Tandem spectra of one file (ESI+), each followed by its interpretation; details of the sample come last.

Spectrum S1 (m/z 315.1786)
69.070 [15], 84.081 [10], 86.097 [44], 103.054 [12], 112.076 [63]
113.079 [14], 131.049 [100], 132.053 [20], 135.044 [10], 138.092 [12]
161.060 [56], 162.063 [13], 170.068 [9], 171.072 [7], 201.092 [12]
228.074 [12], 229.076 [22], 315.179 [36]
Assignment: Best ion formula, uncertain: C19H24NO3+. The selected precursor is its M+1 isotope peak. Confidence 0.52. RT = 300 s

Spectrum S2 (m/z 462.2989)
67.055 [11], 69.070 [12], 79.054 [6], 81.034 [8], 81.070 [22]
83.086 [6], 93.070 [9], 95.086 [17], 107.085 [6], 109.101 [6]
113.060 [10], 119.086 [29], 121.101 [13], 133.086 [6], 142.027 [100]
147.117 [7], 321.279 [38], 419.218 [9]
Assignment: Fragments with one fitting formula: 147.117 C11H15+, 133.086 C6H13O3+, 121.101 C9H13+, 119.086 C9H11+, 113.060 C6H9O2+, 109.101 C8H13+, 107.085 C8H11+, 95.086 C7H11+, 93.070 C7H9+, 83.086 C6H11+, 81.070 C6H9+, 81.034 C5H5O+, 79.054 C6H7+, 69.070 C5H9+, 67.055 C5H7+. Tentative formulas, best first: C23H45NO6P+, score 0.22. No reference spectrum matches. RT = 301 s

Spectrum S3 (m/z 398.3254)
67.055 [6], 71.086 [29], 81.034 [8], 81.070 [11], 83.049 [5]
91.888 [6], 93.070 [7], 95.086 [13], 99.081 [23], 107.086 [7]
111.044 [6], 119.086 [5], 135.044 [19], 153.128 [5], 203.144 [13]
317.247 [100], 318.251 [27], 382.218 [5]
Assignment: Likely formula C23H40O4 ([M+NH4]+, ion C23H44NO4+). Confidence 0.84. RT = 308 s.
Peak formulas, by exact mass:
  67.055 C5H7+
  71.086 C5H11+
  81.034 C5H5O+
  81.070 C6H9+
  83.049 C5H7O+
  93.070 C7H9+
  95.086 C7H11+
  99.081 C6H11O+
  107.086 C8H11+
  111.044 C6H7O2+
  119.086 C9H11+
  135.044 C8H7O2+
  153.128 C10H17O+
  203.144 C14H19O+
  317.247 C21H33O2+

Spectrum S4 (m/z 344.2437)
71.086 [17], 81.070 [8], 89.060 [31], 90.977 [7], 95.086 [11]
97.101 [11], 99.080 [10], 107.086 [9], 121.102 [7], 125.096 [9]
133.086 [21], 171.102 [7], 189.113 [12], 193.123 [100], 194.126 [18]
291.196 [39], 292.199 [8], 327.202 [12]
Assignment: Best ion formula, uncertain: C18H34NO5+. Another ion of the same compound would help confirm this. Confidence 0.75. RT = 309 s.
Peak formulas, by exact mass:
  71.086 C5H11+
  81.070 C6H9+
  95.086 C7H11+
  97.101 C7H13+
  99.080 C6H11O+
  107.086 C8H11+
  121.102 C9H13+
  125.096 C8H13O+
  171.102 C9H15O3+
  189.113 C9H17O4+
  291.196 C18H27O3+

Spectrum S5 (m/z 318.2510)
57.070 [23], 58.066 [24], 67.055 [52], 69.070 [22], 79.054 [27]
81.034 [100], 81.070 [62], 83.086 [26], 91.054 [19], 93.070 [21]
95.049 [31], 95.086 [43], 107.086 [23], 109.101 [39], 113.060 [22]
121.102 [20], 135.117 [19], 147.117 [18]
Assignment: Ion formula C21H33O2+; adduct and structure open. The selected precursor is its M+1 isotope peak. Confidence 0.96. RT = 312 s

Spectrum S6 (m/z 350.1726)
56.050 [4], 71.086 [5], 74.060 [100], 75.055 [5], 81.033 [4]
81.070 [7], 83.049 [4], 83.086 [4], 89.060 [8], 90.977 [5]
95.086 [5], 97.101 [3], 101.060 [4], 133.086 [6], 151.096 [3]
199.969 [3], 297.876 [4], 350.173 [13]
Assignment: Likely formula C20H25NO3 ([M+Na]+, ion C20H25NNaO3+). Another ion of the same compound would help confirm this. Confidence 0.79. RT = 315 s.
Peak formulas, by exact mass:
  71.086 C5H11+
  74.060 C3H8NO+
  81.070 C6H9+
  83.086 C6H11+
  95.086 C7H11+
  350.173 C20H25NNaO3+ precursor

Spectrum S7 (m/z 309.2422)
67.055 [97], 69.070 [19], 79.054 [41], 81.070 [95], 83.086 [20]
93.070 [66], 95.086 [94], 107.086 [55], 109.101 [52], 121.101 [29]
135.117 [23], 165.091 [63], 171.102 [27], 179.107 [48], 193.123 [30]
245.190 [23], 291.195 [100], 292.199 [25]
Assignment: Ion formula C19H33O3+; adduct and structure open. Confidence 1.00. RT = 321 s.
Peak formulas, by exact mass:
  67.055 C5H7+
  69.070 C5H9+
  79.054 C6H7+
  81.070 C6H9+
  83.086 C6H11+
  93.070 C7H9+
  95.086 C7H11+
  107.086 C8H11+
  109.101 C8H13+
  121.101 C9H13+
  135.117 C10H15+
  165.091 C10H13O2+
  171.102 C9H15O3+
  179.107 C11H15O2+
  193.123 C12H17O2+
  245.190 C17H25O+

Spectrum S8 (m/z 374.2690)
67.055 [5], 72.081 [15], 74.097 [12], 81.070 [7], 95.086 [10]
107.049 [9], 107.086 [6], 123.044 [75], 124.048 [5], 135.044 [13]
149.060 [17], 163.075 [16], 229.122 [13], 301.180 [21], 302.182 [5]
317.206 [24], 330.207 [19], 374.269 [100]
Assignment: Likely formula C23H35NO3 ([M+H]+, ion C23H36NO3+). Confidence 0.82. RT = 321 s.
Peak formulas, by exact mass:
  67.055 C5H7+
  72.081 C4H10N+
  74.097 C4H12N+
  81.070 C6H9+
  95.086 C7H11+
  107.049 C7H7O+
  107.086 C8H11+
  123.044 C7H7O2+
  135.044 C8H7O2+
  149.060 C9H9O2+
  163.075 C10H11O2+
  229.122 C15H17O2+
  301.180 C19H25O3+
  330.207 C20H28NO3+
  374.269 C23H36NO3+ precursor

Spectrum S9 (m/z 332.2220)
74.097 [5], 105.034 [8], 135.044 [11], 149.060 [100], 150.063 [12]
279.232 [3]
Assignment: Best ion formula, uncertain: C20H30NO3+. Confidence 0.73. RT = 326 s.
Peak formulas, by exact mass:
  74.097 C4H12N+
  105.034 C7H5O+
  135.044 C8H7O2+
  149.060 C9H9O2+

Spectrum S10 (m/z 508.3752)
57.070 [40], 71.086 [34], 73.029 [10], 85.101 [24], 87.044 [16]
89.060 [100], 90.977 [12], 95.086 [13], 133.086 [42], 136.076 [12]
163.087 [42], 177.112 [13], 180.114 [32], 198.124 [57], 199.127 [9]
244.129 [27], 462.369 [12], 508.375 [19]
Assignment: Fragments with one fitting formula: 136.076 C8H10NO+, 133.086 C6H13O3+, 95.086 C7H11+, 89.060 C4H9O2+, 87.044 C4H7O2+, 85.101 C6H13+, 73.029 C3H5O2+, 71.086 C5H11+, 57.070 C4H9+. Possible markers: 133.086 (polyethylene glycol unit), 89.060 (polyethylene glycol unit). No formula scored well. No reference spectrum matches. RT = 326 s

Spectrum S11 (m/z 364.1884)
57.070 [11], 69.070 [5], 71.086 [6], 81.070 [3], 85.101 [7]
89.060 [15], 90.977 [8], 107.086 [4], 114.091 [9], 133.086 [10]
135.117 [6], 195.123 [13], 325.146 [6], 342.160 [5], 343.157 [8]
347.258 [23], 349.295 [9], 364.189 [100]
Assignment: Ion formula C21H27NNaO3+; adduct and structure open. Another ion of the same compound would help confirm this. Confidence 0.98. RT = 333 s.
Peak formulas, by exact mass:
  57.070 C4H9+
  69.070 C5H9+
  71.086 C5H11+
  81.070 C6H9+
  85.101 C6H13+
  107.086 C8H11+
  114.091 C6H12NO+
  135.117 C10H15+
  364.189 C21H27NNaO3+ precursor

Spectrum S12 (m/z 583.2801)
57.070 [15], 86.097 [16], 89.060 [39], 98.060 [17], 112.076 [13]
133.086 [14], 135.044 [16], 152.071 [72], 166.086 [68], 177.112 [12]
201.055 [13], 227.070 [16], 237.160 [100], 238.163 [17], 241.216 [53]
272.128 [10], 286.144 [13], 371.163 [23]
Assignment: Fragments with one fitting formula: 152.071 C8H10NO2+, 133.086 C6H13O3+, 112.076 C6H10NO+, 98.060 C5H8NO+, 89.060 C4H9O2+, 86.097 C5H12N+, 57.070 C4H9+. Possible markers: 89.060 (polyethylene glycol unit), 86.097 (leucine or isoleucine immonium). No formula scored well. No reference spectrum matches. RT = 336 s

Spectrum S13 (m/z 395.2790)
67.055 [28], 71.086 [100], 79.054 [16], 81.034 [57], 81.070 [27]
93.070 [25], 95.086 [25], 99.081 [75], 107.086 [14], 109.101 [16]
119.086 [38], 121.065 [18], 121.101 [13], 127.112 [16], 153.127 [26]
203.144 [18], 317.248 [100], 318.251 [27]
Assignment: Tentative formulas, best first: C23H39O5+, score 0.88. Assuming C23H39O5+: assigned ions: 317.248 C21H33O2+, 203.144 C14H19O+, 153.127 C10H17O+, 127.112 C8H15O+, 121.101 C9H13+, 121.065 C8H9O+, 119.086 C9H11+, 109.101 C8H13+, 107.086 C8H11+, 99.081 C6H11O+, 95.086 C7H11+, 93.070 C7H9+, 81.070 C6H9+, 81.034 C5H5O+, 79.054 C6H7+, 71.086 C5H11+, 67.055 C5H7+. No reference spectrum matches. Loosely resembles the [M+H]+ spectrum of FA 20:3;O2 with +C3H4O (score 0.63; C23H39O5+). RT = 339 s

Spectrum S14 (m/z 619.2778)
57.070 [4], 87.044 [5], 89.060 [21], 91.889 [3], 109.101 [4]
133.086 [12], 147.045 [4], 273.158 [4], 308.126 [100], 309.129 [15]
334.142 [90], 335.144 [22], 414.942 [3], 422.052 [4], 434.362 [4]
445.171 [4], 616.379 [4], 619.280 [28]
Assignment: Tentatively O=C(C1C(C=CC=Cc2ccc3c(c2)OCO3)C(C=Cc2ccc3c(c2)OCO3)C1C(=O)N1CCCCC1)N1CCCCC1 or a related isomer (C36H40N2O6, [M+Na]+). Likely class: Benzodioxoles. Another ion of the same compound would help confirm this. Confidence 0.51. RT = 348 s.
Peak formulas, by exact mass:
  57.070 C4H9+
  87.044 C4H7O2+
  109.101 C8H13+
  273.158 C14H22N2NaO2+
  308.126 C17H19NNaO3+
  334.142 C19H21NNaO3+
  619.280 C36H40N2NaO6+ precursor

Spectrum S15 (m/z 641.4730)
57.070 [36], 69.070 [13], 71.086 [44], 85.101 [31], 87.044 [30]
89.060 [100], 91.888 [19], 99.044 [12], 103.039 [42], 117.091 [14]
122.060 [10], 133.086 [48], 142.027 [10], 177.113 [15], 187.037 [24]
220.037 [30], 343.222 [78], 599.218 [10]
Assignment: Fragments with one fitting formula: 133.086 C6H13O3+, 122.060 C7H8NO+, 117.091 C6H13O2+, 103.039 C4H7O3+, 99.044 C5H7O2+, 89.060 C4H9O2+, 87.044 C4H7O2+, 85.101 C6H13+, 71.086 C5H11+, 69.070 C5H9+, 57.070 C4H9+. Possible markers: 133.086 (polyethylene glycol unit), 89.060 (polyethylene glycol unit). No formula scored well. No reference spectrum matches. RT = 369 s

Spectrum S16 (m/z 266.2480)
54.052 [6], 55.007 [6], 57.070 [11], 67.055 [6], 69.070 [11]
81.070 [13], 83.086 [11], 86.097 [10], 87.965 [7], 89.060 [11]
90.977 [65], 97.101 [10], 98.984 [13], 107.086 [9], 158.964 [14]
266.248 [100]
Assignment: Best ion formula, uncertain: C17H32NO+. This scan alone may not settle the call. RT = 382 s

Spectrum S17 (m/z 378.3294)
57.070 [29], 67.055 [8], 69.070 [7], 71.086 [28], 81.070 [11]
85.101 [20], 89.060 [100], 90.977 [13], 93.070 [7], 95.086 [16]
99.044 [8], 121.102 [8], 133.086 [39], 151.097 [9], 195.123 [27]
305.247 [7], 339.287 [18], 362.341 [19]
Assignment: Tentatively 2-[2-[2-(2-tridecoxyethoxy)ethoxy]ethoxy]ethanol, CCCCCCCCCCCCCOCCOCCOCCOCCO or a related isomer (C21H44O5, [M+H]+). The selected precursor is its M+1 isotope peak. Confidence 0.53. RT = 385 s

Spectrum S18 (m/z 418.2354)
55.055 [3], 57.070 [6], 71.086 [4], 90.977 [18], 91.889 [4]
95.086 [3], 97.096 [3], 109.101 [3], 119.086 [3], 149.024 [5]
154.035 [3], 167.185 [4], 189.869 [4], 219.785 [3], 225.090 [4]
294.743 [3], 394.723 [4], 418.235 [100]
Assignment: Ion formula C25H33NNaO3+; adduct and structure open. Another ion of the same compound would help confirm this. RT = 386 s

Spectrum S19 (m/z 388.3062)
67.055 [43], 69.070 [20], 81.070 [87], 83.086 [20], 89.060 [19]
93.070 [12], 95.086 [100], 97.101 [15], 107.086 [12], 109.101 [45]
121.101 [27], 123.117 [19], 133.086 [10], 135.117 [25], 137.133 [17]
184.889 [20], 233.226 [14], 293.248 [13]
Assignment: Tentatively 1,4r-diacetoxy-2r-hydroxy-n-heptadeca-16-ene, C=CCCCCCCCCCCCC(CC(O)COC(C)=O)OC(C)=O or a related isomer (C21H38O5, [M+NH4]+). Confidence 0.51. RT = 387 s.
Possible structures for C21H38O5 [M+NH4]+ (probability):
  1,4r-diacetoxy-2r-hydroxy-n-heptadeca-16-ene, C=CCCCCCCCCCCCC(CC(O)COC(C)=O)OC(C)=O, p=23%
  1,2r-diacetoxy-4r-hydroxy-n-heptadeca-16-ene, C=CCCCCCCCCCCCC(O)CC(COC(C)=O)OC(C)=O, p=10%
  [(2R,4R)-2-acetyloxy-1-hydroxyheptadec-16-en-4-yl] acetate, C=CCCCCCCCCCCCC(CC(CO)OC(C)=O)OC(C)=O, p=6%
  none of these, p=61%
Peak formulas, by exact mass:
  67.055 C5H7+
  69.070 C5H9+
  81.070 C6H9+
  83.086 C6H11+
  93.070 C7H9+
  95.086 C7H11+
  97.101 C7H13+
  107.086 C8H11+
  109.101 C8H13+
  121.101 C9H13+
  123.117 C9H15+
  135.117 C10H15+
  137.133 C10H17+
  293.248 C19H33O2+

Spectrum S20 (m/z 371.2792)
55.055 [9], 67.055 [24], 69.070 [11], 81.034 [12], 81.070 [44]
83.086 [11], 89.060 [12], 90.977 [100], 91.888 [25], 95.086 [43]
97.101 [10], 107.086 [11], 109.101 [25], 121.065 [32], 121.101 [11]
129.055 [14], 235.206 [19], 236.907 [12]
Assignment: Likely formula C21H38O5 ([M+H]+, ion C21H39O5+). Likely class: Fatty Acyls. This scan alone may not settle the call. Confidence 0.77. RT = 389 s.
Peak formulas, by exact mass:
  55.055 C4H7+
  67.055 C5H7+
  69.070 C5H9+
  81.034 C5H5O+
  81.070 C6H9+
  83.086 C6H11+
  95.086 C7H11+
  97.101 C7H13+
  107.086 C8H11+
  109.101 C8H13+
  121.065 C8H9O+
  121.101 C9H13+
  129.055 C6H9O3+
  235.206 C16H27O+

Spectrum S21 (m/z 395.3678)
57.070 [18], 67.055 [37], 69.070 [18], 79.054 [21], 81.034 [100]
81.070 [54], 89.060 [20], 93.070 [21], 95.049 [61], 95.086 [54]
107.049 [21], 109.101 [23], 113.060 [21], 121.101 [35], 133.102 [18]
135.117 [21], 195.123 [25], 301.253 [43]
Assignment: Likely formula C29H50O2 ([M+H-2H2O]+, ion C29H47+). Likely class: Steroids and steroid derivatives. This scan alone may not settle the call. Confidence 0.80. RT = 392 s.
Peak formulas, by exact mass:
  57.070 C4H9+
  67.055 C5H7+
  69.070 C5H9+
  79.054 C6H7+
  81.070 C6H9+
  93.070 C7H9+
  95.086 C7H11+
  109.101 C8H13+
  121.101 C9H13+
  133.102 C10H13+
  135.117 C10H15+

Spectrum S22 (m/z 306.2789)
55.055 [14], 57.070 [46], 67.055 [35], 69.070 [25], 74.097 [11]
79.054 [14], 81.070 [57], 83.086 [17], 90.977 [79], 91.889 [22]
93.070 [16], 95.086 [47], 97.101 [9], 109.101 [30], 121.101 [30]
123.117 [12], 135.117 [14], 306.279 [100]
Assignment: Ion formula C20H36NO+; adduct and structure open. Confidence 1.00. RT = 396 s.
Peak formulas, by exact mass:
  55.055 C4H7+
  57.070 C4H9+
  67.055 C5H7+
  69.070 C5H9+
  74.097 C4H12N+
  79.054 C6H7+
  81.070 C6H9+
  83.086 C6H11+
  93.070 C7H9+
  95.086 C7H11+
  97.101 C7H13+
  109.101 C8H13+
  121.101 C9H13+
  123.117 C9H15+
  135.117 C10H15+
  306.279 C20H36NO+ precursor

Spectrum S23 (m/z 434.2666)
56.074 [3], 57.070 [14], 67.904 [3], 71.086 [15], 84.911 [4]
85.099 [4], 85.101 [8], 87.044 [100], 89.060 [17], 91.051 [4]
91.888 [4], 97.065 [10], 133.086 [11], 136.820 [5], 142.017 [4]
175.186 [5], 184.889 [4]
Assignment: Likely Brachystamide b, CC(C)CNC(=O)C=CC=CCCCCCCCCC=Cc1ccc2c(c1)OCO2 or a close isomer (C26H37NO3, [M+Na]+). Another ion of the same compound would help confirm this. Confidence 0.83. RT = 399 s.
Peak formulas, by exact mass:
  57.070 C4H9+
  71.086 C5H11+
  85.101 C6H13+
  87.044 C4H7O2+
  97.065 C6H9O+

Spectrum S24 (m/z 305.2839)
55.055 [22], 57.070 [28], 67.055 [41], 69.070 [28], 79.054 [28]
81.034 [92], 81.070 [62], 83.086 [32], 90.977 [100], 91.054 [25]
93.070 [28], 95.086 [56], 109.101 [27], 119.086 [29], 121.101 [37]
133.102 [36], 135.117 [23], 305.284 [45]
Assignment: Ion formula C21H37O+; adduct and structure open. Confidence 1.00. RT = 400 s.
Peak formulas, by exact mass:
  55.055 C4H7+
  57.070 C4H9+
  67.055 C5H7+
  69.070 C5H9+
  79.054 C6H7+
  81.034 C5H5O+
  81.070 C6H9+
  83.086 C6H11+
  91.054 C7H7+
  93.070 C7H9+
  95.086 C7H11+
  109.101 C8H13+
  119.086 C9H11+
  121.101 C9H13+
  133.102 C10H13+
  135.117 C10H15+
  305.284 C21H37O+ precursor

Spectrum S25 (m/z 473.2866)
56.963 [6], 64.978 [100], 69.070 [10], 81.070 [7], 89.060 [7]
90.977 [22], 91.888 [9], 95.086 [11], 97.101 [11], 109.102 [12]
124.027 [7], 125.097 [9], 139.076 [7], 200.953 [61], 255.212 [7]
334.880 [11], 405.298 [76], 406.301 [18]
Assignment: Fragments with one fitting formula: 139.076 C8H11O2+, 125.097 C8H13O+, 109.102 C8H13+, 97.101 C7H13+, 95.086 C7H11+, 89.060 C4H9O2+, 81.070 C6H9+, 69.070 C5H9+. No formula scored well. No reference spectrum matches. RT = 400 s

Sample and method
Sample origin: Homo sapiens
Mass spectrometer: Q Exactive
Study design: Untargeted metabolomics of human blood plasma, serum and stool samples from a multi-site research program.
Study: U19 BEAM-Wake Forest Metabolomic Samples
